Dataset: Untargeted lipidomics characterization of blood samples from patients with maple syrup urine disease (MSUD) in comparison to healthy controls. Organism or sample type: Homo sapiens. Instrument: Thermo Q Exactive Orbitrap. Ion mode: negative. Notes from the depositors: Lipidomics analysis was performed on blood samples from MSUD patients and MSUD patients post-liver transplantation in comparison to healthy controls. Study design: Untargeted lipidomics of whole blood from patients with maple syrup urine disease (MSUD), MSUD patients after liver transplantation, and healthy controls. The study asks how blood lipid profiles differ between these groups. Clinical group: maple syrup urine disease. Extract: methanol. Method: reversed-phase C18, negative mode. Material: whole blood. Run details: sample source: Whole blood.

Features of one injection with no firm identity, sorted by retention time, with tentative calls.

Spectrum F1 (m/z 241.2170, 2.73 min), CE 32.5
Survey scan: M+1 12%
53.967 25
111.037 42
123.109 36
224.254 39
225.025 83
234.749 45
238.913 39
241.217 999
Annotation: Ion formula probably C15H29O2-. May be an in-source fragment.

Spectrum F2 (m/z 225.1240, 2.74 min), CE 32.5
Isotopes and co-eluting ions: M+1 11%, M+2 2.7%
102.959 34
182.118 337 C10H16NO2- (HNCO lost)
225.124 999 precursor
Annotation: Ion C11H17N2O3-, likely [M-H]- of C11H18N2O3; structure open. A better scan would help confirm this. Confidence 0.92.
Chance of each structure for C11H18N2O3 [M-H]-: 0.24 pentobarbital, CCCC(C)C1(CC)C(=O)NC(=O)NC1=O; 0.20 Amobarbital, CCC1(CCC(C)C)C(=O)N=C(O)NC1=O; 0.04 5-ethyl-5-pentan-3-yl-1,3-diazinane-2,4,6-trione, CCC(CC)C1(CC)C(=O)NC(=O)NC1=O; 0.03 5-ethyl-5-(2-methylbutyl)-1,3-diazinane-2,4,6-trione, CCC(C)CC1(CC)C(=O)NC(=O)NC1=O; 0.49 other

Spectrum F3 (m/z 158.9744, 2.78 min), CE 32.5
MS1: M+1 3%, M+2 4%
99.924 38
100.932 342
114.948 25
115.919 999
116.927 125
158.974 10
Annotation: Reads as inorganic or metal-containing ion. Confidence 0.80.

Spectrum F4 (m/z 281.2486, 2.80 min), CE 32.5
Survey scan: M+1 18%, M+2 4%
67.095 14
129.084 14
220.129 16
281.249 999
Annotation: Ion formula probably C18H33O2-. May be an in-source fragment.

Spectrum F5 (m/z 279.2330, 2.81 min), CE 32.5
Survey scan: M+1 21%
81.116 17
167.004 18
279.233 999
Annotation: Ion formula probably C18H31O2-. A better scan would help confirm this.

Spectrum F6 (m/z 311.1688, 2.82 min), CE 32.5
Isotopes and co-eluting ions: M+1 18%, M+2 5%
129.062 11
183.011 88 C8H7O3S-
198.035 10 C9H10O3S-•
275.797 11
311.169 999 precursor
Annotation: Ion C17H27O3S-, likely [M-H]- of C17H28O3S; structure open. Confidence 0.70.
Chance of each structure for C17H28O3S [M-H]-: 0.23 4-undecan-3-ylbenzenesulfonic acid, CCCCCCCCC(CC)c1ccc(S(=O)(=O)O)cc1; 0.03 C11-LAS, CCCCCCC(CCCC)c1ccc(S(=O)(=O)O)cc1; 0.74 other

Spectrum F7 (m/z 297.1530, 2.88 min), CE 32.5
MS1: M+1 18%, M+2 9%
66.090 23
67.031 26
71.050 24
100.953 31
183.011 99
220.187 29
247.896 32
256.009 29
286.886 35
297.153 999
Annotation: Ion formula probably C16H25O3S-. A better scan would help confirm this.

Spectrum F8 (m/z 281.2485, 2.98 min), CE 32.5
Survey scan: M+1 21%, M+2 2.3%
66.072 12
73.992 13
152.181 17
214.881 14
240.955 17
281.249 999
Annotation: Ion formula probably C18H33O2-. May be an in-source fragment.

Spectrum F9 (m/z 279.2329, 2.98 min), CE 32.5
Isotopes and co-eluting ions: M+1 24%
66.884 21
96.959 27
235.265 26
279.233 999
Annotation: Ion formula probably C18H31O2-. May be an in-source fragment.

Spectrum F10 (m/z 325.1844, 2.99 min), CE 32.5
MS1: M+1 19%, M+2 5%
157.018 11
183.011 105 C8H7O3S-
260.272 11
325.184 999 precursor
Annotation: Ion formula probably C18H29O3S-. Confidence 0.55.
Chance of each structure for C18H30O3S [M-H]-: 0.30 Dodecylbenzenesulfonic acid, CCCCCCCCCCCCc1ccc(S(=O)(=O)O)cc1; 0.04 4-dodecan-3-ylbenzenesulfonic acid, CCCCCCCCCC(CC)c1ccc(S(=O)(=O)O)cc1; 0.66 other

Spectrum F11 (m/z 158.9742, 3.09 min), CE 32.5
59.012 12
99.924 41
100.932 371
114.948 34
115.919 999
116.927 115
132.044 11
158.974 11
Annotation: Reads as inorganic or metal-containing ion. Confidence 0.80.

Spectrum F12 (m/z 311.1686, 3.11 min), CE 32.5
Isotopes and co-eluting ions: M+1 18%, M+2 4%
81.921 10
89.041 12
142.004 9
169.202 11
172.927 10
173.926 10
183.011 103 C8H7O3S-
255.811 12
311.169 999 precursor
Annotation: Ion formula probably C17H27O3S-. Confidence 0.67.
Chance of each structure for C17H28O3S [M-H]-: 0.15 C11-LAS, CCCCCCC(CCCC)c1ccc(S(=O)(=O)O)cc1; 0.05 4-undecan-3-ylbenzenesulfonic acid, CCCCCCCCC(CC)c1ccc(S(=O)(=O)O)cc1; 0.03 4-undecylbenzenesulfonic acid, CCCCCCCCCCCc1ccc(S(=O)(=O)O)cc1; 0.77 other

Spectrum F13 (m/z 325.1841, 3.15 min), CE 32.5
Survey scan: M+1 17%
114.880 20
148.006 14
183.011 97 C8H7O3S-
325.184 999 precursor
Annotation: Ion formula probably C18H29O3S-. Confidence 0.51.
Chance of each structure for C18H30O3S [M-H]-: 0.30 Dodecylbenzenesulfonic acid, CCCCCCCCCCCCc1ccc(S(=O)(=O)O)cc1; 0.70 other

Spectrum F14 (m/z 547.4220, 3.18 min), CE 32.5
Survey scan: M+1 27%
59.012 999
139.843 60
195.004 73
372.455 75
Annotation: Ion formula probably C30H59O8-. Some main peaks are unassigned, so the spectrum may be mixed.

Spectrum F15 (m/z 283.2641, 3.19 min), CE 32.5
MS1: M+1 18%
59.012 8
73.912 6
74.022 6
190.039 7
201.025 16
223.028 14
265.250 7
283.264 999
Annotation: Ion formula probably C18H35O2-. May be an in-source fragment.

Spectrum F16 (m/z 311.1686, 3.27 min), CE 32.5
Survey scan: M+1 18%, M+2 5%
68.894 13
177.111 12
183.011 123 C8H7O3S-
204.101 13
311.169 999 precursor
Annotation: Ion C17H27O3S-, likely [M-H]- of C17H28O3S; structure open. Confidence 0.78.
Chance of each structure for C17H28O3S [M-H]-: 0.12 C11-LAS, CCCCCCC(CCCC)c1ccc(S(=O)(=O)O)cc1; 0.07 4-undecan-3-ylbenzenesulfonic acid, CCCCCCCCC(CC)c1ccc(S(=O)(=O)O)cc1; 0.04 4-undecylbenzenesulfonic acid, CCCCCCCCCCCc1ccc(S(=O)(=O)O)cc1; 0.77 other

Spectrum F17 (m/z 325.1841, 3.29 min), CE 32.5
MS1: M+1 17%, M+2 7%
78.040 12
104.965 14 C2HO3S-
183.011 119 C8H7O3S-
207.855 13
297.136 14
325.184 999 precursor
Annotation: Ion formula probably C18H29O3S-. Confidence 0.51.
Chance of each structure for C18H30O3S [M-H]-: 0.30 Dodecylbenzenesulfonic acid, CCCCCCCCCCCCc1ccc(S(=O)(=O)O)cc1; 0.03 4-dodecan-3-ylbenzenesulfonic acid, CCCCCCCCCC(CC)c1ccc(S(=O)(=O)O)cc1; 0.67 other

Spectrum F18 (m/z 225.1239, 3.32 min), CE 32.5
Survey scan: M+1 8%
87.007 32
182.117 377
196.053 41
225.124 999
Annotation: Ion formula C11H17N2O3-; adduct and structure open. A better scan would help confirm this.

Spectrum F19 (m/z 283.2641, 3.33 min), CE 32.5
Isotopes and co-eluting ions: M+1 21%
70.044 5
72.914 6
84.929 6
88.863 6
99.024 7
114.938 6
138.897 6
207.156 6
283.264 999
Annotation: Ion formula probably C18H35O2-. May be an in-source fragment.
